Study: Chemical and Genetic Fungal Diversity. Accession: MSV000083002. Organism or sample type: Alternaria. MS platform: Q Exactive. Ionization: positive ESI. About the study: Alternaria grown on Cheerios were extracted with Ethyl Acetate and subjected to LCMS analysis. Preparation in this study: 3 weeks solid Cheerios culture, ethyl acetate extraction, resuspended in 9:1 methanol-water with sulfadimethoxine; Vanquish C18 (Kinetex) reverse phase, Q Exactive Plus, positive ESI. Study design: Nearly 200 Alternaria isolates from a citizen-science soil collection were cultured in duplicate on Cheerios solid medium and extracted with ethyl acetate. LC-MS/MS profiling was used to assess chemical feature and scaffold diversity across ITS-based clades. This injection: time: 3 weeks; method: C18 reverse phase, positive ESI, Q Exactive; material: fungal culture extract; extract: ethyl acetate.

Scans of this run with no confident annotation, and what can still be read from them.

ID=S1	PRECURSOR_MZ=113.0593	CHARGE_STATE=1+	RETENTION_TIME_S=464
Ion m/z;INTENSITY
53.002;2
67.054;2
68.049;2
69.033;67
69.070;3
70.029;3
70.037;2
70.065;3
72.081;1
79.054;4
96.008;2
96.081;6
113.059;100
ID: Tentatively (Hydroxyethyl)methacrylate, C=C(C)C(=O)OCCO (C6H10O3, [M+H-H2O]+). (p = 0.67).
Candidates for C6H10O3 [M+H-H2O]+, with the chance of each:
(Hydroxyethyl)methacrylate, C=C(C)C(=O)OCCO 0.67
something else 0.33

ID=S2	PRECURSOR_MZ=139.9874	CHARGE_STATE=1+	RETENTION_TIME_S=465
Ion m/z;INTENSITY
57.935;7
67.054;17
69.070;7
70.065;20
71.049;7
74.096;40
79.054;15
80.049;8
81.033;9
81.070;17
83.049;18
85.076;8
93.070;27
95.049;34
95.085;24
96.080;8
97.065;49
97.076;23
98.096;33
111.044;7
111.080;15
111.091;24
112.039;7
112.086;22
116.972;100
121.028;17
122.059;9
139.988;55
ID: Unassigned.

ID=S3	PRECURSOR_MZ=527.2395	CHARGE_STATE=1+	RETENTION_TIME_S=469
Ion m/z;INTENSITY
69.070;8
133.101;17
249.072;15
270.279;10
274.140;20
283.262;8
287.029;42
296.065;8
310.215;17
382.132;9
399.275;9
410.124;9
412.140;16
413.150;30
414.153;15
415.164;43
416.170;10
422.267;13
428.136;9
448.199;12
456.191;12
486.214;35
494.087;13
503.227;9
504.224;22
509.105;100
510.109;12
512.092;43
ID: Low-mass fragments fit 133.101 C10H13+, 69.070 C5H9+.
